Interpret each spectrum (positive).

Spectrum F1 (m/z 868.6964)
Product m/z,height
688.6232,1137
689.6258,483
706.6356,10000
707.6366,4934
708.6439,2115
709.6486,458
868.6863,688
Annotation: Precursor loses C6H10O5 to 706.6356, C6H12O6 to 688.6232. Retention 17.7 min.

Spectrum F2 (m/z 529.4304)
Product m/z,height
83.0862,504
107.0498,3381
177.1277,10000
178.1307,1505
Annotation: Low-mass fragments fit 107.0498 C7H7O+, 83.0862 C6H11+. Retention 17.7 min.

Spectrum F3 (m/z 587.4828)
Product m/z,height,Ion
79.0592,890,
81.0699,1311,C6H9+
83.0653,1054,
88.0762,10000,C4H10NO+
95.0853,1616,C7H11+
99.0788,1534,
107.0495,3208,C7H7O+
109.0625,1405,
109.1007,1394,C8H13+
111.1131,1359,
133.0640,1885,C9H9O+
133.1024,1359,
134.0688,1277,
137.1351,1464,
145.1015,1124,C11H13+
147.1169,2986,
151.1114,4895,C10H15O+
169.1544,1077,
173.1316,2084,C13H17+
175.1134,3689,
177.1248,3115,
177.1616,1991,
189.1674,1464,
191.1774,3186,
195.1450,1100,
201.1636,2529,C15H21+
203.1770,1089,
205.1955,2084,C15H25+
211.1526,1499,
327.1949,1698,
395.3310,8784,C28H43O+
396.3311,6782,
397.3318,1499,
398.3488,1066,
410.3896,1019,C30H50+•
461.4349,1265,C31H57O2+
Annotation: Tentative composition C36H63N2O4+. (p = 0.60). Retention 17.7 min.

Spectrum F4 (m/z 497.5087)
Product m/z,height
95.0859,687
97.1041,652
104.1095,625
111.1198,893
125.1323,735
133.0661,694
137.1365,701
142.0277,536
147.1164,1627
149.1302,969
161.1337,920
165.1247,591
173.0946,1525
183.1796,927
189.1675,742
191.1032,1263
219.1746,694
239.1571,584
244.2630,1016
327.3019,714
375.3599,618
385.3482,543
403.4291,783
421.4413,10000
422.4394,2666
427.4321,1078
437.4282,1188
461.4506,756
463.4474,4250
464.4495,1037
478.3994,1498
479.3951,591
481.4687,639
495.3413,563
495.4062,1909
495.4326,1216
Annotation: Low-mass fragments fit 125.1323 C9H17+, 95.0859 C7H11+. Retention 17.7 min.

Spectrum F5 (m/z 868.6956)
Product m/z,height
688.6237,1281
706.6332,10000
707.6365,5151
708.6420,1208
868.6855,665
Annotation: Precursor loses C6H10O5 to 706.6332, C6H12O6 to 688.6237. Retention 17.7 min.

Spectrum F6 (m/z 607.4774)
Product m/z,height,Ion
79.0548,2162,C6H7+
107.0494,1190,C7H7O+
117.0696,438,C9H9+
131.0487,1752,C9H7O+
132.0544,403,
144.0577,557,
145.0649,3406,C10H9O+
145.1022,1859,
147.0799,1335,C10H11O+
155.0843,530,
158.0722,603,
173.0961,10000,C12H13O+
174.0999,1428,
175.1111,473,C12H15O+
177.1272,784,C12H17O+
321.2208,748,C23H29O+
Annotation: Composition C40H63O4+; not identified further. A better scan would help confirm this. (p = 0.92). Retention 17.8 min.

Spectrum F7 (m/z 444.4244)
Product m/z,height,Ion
81.0705,1207,C6H9+
95.0859,1931,C7H11+
107.0859,677,C8H11+
109.1011,2180,C8H13+
119.0854,669,C9H11+
121.1015,1099,
123.1163,2012,
133.1007,672,C10H13+
135.1169,2800,
137.1323,2629,C10H17+
147.1176,703,
149.1327,2463,
159.1167,879,C12H15+
161.1318,1521,C12H17+
163.1479,2148,
173.1316,636,C13H17+
175.1468,1057,
177.1627,1329,
179.1421,1223,C12H19O+
187.1495,895,
189.1638,1940,C14H21+
191.1795,6421,C14H23+
192.1829,757,
203.1781,995,
205.1943,650,C15H25+
207.1754,1320,
215.1821,999,
217.1944,1136,C16H25+
219.2094,668,
229.1948,1904,C17H25+
231.2106,1454,C17H27+
259.2426,1321,C19H31+
409.3828,10000,C30H49+
410.3848,3403,
427.3925,3267,C30H51O+
428.3967,1271,
Annotation: Likely formula C30H50O ([M+NH4]+, ion C30H54NO+). (p = 0.88). Retention 17.8 min.

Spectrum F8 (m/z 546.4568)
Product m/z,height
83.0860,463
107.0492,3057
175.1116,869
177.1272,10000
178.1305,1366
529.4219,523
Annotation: Tentative formulas, best first: C34H60NO4+ 0.88. Assuming C34H60NO4+: main product ions: 177.1272 C12H17O+, 175.1116 C12H15O+, 107.0492 C7H7O+, 83.0860 C6H11+. Retention 17.8 min.

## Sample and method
Organism: Euphorbia hyssopifolia
Instrument: Maxis II q-TOF
Preparation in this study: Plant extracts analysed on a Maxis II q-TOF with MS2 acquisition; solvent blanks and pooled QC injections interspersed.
Material: stem
Title: Various plant parts
Accession: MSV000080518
